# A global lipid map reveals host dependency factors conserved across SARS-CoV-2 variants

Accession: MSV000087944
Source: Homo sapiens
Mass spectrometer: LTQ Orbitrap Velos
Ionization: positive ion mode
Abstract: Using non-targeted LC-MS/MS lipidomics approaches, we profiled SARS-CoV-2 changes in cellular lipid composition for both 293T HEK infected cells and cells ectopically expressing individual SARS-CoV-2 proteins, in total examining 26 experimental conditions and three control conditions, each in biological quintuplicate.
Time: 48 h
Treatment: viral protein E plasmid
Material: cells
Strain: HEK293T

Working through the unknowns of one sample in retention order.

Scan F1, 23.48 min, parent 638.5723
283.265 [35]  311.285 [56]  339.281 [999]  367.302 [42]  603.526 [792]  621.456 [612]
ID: Ion formula probably C39H76NO5+. Much of the strong signal is not assigned to this ion.

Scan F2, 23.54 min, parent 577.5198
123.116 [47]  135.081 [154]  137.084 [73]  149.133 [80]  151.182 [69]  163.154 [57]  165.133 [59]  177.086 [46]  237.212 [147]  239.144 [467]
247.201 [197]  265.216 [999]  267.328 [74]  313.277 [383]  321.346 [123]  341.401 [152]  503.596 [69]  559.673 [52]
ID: Ion formula C37H69O4+; adduct and structure open.

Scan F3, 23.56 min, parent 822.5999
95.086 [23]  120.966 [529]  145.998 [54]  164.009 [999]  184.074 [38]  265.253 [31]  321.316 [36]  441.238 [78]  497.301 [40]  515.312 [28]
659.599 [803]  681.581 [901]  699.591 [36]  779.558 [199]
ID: Likely formula C45H86NO8P ([M+Na]+, ion C45H86NNaO8P+). Likely class: Glycerophospholipids. (p = 0.89).
Peaks: 779.558 C43H81NaO8P+ (C2H5N lost) | 681.581 C43H78NaO4+ | 659.599 C43H79O4+ | 497.301 C25H47NaO6P+ | 441.238 C21H39NaO6P+ | 164.009 C2H8NNaO4P+ | 145.998 C2H6NNaO3P+

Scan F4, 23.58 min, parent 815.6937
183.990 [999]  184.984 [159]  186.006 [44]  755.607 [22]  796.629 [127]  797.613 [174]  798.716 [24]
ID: Ion formula probably C47H94N2O6P+. What was isolated is the M+2 isotope of that ion.

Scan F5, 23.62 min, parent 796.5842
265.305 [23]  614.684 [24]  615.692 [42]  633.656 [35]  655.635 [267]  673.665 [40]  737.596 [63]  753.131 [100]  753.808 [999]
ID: Ion formula probably C43H84NNaO8P+. A better scan would help confirm this. Much of the strong signal is not assigned to this ion.

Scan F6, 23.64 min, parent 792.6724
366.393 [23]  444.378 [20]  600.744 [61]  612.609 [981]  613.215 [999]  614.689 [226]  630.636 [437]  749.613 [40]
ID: Ion formula probably C48H90NO7+.

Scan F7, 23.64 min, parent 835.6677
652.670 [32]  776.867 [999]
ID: Ion formula C47H93N2NaO6P+; adduct and structure open. A better scan would help confirm this.

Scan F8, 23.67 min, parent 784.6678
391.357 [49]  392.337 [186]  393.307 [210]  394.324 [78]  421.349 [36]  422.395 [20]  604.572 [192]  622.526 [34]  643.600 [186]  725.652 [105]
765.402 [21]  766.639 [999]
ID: Ion formula probably C46H90NO8+.

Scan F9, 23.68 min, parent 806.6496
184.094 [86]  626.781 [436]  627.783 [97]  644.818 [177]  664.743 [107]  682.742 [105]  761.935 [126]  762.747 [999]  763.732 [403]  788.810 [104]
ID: Ion formula probably C46H89NNaO8+. This ion alone may not settle the call.

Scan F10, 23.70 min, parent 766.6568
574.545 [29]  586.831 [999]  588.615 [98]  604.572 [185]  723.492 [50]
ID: Ion formula C46H88NO7+; adduct and structure open. A better scan would help confirm this. Much of the strong signal is not assigned to this ion.

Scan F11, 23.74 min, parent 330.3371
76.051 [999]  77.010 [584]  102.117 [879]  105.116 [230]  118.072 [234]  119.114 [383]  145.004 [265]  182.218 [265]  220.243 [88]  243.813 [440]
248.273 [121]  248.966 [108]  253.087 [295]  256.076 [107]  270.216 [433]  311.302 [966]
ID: Ion formula probably C20H44NO2+. A better scan would help confirm this. Much of the strong signal is not assigned to this ion.

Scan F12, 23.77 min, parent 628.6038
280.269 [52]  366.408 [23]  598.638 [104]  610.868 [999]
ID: Likely inorganic or metal-containing ion. (p = 0.80)

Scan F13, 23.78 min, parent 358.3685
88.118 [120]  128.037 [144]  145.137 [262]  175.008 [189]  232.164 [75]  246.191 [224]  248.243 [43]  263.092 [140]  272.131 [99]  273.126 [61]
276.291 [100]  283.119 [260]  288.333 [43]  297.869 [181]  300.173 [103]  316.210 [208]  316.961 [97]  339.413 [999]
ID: Ion formula probably C22H48NO2+.

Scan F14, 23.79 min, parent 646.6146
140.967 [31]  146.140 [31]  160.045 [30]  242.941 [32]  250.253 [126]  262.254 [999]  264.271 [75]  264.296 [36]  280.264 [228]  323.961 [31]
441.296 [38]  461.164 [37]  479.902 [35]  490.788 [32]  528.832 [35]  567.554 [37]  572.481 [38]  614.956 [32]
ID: Likely formula C42H79NO3 ([M+H]+, ion C42H80NO3+). A better scan would help confirm this. (p = 0.88).
Peaks: 280.264 C18H34NO+ | 262.254 C18H32N+ | 250.253 C17H32N+

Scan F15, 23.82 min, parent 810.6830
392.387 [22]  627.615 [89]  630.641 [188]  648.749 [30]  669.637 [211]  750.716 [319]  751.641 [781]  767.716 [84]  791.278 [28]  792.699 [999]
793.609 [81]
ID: Ion formula probably C48H92NO8+. A better scan would help confirm this.
